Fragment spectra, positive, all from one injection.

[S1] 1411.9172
**DOMINANT (above 50% of base peak)** 1411.918 [C78H132NaO20+ (precursor)]
**INTERMEDIATE (15-50%)** 495.327; 717.453
**MINOR (below 15%)** 103.849; 183.136; 183.781; 192.114; 223.170; 263.199; 355.007 [C15H8NaO9+]; 389.192 [C29H25O+]; 433.221 [C22H34NaO7+]; 496.334; 557.202; 594.048; 718.455; 831.440
Annotation?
Tentative composition C78H132NaO20+. It comes off at 13.8 min.

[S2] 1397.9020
**DOMINANT (above 50% of base peak)** 1397.903 [C77H130NaO20+ (precursor)]
**INTERMEDIATE (15-50%)** 481.313 [C34H41O2+]; 495.328; 717.453
**MINOR (below 15%)** 197.079 [C8H14NaO4+]; 211.094; 230.009; 375.843; 389.196 [C20H30NaO6+]; 482.319; 496.335 [C35H44O2+•]; 536.168; 603.777; 703.438; 704.445; 718.459; 869.164; 921.485; 1175.792; 1222.099; 1231.979
Annotation?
[M+Na]+ of C77H130O20; a weak lead is swinholide B, COC1CC(C)OC(CCC(C)C(O)C(C)C2OC(=O)C=CC(C)=CCC(O)CC3C=CCC(CC(OC)C(C)C(O)CC(O)C(C)C(C(C)C(O)C(C)CCC4CC(OC)CC(C)O4)OC(=O)C=CC(C)=CCC(O)CC4C=CCC(CC(OC)CC(O)CC(O)C2C)O4)O3)C1 or something close to it. It comes off at 14.3 min.

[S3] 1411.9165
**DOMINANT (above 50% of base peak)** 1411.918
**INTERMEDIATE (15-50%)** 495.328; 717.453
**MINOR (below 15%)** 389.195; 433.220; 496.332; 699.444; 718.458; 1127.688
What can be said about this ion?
Tentative composition C78H132NaO20+. It comes off at 14.8 min.

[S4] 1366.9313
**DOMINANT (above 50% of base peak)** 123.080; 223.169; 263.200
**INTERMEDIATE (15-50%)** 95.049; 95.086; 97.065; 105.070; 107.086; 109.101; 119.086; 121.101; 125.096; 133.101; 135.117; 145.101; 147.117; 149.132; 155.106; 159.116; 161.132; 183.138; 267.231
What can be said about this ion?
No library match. No confident formula. Small ions: 119.086 C9H11+, 109.101 C8H13+, 107.086 C8H11+, 105.070 C8H9+, 97.065 C6H9O+, 95.086 C7H11+, 95.049 C6H7O+. It comes off at 15.1 min.

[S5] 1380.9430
**DOMINANT (above 50% of base peak)** 123.081; 223.169
**INTERMEDIATE (15-50%)** 97.065 [C6H9O+]; 105.070 [C8H9+]; 107.086 [C8H11+]; 109.101 [C8H13+]; 119.086 [C9H11+]; 121.102; 125.096; 133.101; 135.116; 145.101; 147.117; 149.132; 155.106; 159.117; 161.133; 173.132; 175.148; 183.138; 191.143; 263.201
Best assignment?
Tentative composition C76H134NO20+. It comes off at 15.2 min.

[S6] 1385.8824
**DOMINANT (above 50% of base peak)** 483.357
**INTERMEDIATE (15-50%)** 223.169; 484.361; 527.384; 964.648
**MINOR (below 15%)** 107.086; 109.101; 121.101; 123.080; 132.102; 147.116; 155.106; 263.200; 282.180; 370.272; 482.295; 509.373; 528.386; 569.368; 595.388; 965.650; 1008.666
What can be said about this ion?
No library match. No confident formula. Small ions: 109.101 C8H13+, 107.086 C8H11+. It comes off at 15.9 min.

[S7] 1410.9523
**DOMINANT (above 50% of base peak)** 123.080; 223.169; 263.200
**INTERMEDIATE (15-50%)** 105.070 [C8H9+]; 107.086 [C8H11+]; 109.101 [C8H13+]; 119.086 [C9H11+]; 121.101; 125.096; 131.085; 133.101; 135.117; 145.101; 147.117; 149.132; 155.106; 159.117; 161.132; 183.138; 187.148; 191.142; 267.231
Annotation?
Tentative composition C77H136NO21+. This ion alone may not settle the call. It comes off at 16.0 min.

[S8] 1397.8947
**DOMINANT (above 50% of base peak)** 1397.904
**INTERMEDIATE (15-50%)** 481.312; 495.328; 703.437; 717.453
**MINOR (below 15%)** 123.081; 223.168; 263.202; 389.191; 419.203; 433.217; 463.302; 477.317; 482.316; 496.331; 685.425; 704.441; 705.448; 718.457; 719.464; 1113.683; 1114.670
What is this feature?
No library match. No confident formula. It comes off at 16.1 min.

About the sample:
Organism: Theonella swinhoei
Mass spectrometer: Q Exactive
Preparation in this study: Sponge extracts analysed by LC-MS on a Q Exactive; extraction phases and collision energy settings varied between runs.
Method: stepped collision energy
Project: Theonella swinhoei (white chemotype)
MassIVE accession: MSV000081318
